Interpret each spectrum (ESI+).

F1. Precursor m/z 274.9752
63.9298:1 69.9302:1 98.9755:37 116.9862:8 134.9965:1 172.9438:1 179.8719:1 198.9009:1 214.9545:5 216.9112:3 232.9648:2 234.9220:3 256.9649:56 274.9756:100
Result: Likely inorganic or metal-containing ion.

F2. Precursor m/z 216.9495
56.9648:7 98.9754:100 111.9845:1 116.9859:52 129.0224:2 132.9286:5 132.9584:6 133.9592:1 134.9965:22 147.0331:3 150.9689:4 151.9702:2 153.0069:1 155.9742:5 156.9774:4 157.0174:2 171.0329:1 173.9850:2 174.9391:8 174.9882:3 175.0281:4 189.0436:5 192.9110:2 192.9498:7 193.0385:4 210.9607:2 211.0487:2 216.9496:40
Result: Likely inorganic or metal-containing ion.

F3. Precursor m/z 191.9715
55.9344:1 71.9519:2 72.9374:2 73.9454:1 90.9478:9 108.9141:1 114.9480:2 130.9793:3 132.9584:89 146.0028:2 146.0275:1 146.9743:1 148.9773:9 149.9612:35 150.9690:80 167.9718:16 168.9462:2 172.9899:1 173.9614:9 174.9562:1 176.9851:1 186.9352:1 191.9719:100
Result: Likely inorganic or metal-containing ion.

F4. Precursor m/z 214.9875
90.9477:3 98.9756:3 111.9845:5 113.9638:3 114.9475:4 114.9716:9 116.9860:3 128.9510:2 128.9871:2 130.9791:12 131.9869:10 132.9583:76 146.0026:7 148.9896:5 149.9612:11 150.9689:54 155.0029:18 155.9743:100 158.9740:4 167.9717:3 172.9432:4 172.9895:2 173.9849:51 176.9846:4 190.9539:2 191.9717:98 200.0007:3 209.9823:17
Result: Likely inorganic or metal-containing ion.

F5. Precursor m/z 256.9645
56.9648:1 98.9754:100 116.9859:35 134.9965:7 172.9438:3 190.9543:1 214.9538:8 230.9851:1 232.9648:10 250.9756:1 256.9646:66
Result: Likely inorganic or metal-containing ion.

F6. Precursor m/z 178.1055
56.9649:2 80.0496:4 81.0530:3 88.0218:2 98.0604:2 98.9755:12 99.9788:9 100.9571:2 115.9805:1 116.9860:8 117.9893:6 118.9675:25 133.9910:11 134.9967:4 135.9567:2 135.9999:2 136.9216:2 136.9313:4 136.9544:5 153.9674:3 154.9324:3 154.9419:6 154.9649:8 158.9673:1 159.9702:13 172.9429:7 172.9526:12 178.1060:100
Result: No confident formula. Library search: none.

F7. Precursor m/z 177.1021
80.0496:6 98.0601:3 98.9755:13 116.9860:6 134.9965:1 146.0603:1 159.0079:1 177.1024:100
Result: Best ion formula, uncertain: C10H13N2O+. The call may need more than this one scan.

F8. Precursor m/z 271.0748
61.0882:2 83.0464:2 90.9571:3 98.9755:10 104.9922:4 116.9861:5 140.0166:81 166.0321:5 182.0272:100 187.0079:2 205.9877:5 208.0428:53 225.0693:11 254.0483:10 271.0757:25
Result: Mass differences fit NH3 to 254.0483, CH2O2 to 225.0693. Likely 3-(Cystein-S-yl)paracetamol, CC(=O)Nc1ccc(O)c(SCC(N)C(=O)O)c1 (C11H14N2O4S, [M+H]+). Class: Carboxylic acids and derivatives.
Ranked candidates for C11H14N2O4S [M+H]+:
- 3-(Cystein-S-yl)paracetamol, CC(=O)Nc1ccc(O)c(SCC(N)C(=O)O)c1: 0.75
- none of these: 0.25

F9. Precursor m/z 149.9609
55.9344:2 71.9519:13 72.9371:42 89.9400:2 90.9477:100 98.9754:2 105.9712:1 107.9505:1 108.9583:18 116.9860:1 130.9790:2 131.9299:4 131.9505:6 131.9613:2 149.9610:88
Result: Likely inorganic or metal-containing ion.

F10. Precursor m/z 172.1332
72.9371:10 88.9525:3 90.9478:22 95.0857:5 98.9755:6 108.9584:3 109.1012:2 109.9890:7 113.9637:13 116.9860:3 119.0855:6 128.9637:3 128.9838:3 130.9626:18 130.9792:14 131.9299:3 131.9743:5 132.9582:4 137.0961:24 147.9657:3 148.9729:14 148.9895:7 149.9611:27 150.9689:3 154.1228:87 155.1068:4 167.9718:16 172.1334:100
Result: Mass differences fit H2O to 154.1228, H2O + NH3 to 137.0961. [M+H]+ of C9H17NO2; best candidate, uncertain: gabapentin, NCC1(CC(=O)O)CCCCC1.

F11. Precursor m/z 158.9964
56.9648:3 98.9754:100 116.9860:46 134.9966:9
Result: Likely inorganic or metal-containing ion.

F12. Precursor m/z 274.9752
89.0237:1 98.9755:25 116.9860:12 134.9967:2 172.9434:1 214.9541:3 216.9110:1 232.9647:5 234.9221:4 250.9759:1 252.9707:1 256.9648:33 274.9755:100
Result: Likely inorganic or metal-containing ion.

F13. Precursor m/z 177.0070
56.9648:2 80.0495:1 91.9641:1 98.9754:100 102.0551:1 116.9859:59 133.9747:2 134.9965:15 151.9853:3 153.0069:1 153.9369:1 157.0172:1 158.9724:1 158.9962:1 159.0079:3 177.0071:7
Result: Probably not a sample metabolite as such: calcium adduct ion, CaC4H9O5+.

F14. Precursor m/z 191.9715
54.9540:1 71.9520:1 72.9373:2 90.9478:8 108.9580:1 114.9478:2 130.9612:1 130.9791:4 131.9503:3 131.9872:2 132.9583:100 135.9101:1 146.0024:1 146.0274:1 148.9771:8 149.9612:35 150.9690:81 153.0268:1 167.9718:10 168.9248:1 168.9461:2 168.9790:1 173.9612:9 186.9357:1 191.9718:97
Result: Likely inorganic or metal-containing ion.

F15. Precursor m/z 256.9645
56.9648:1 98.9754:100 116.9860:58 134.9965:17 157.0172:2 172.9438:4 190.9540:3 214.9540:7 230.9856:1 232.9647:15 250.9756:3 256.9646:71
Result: Likely inorganic or metal-containing ion.
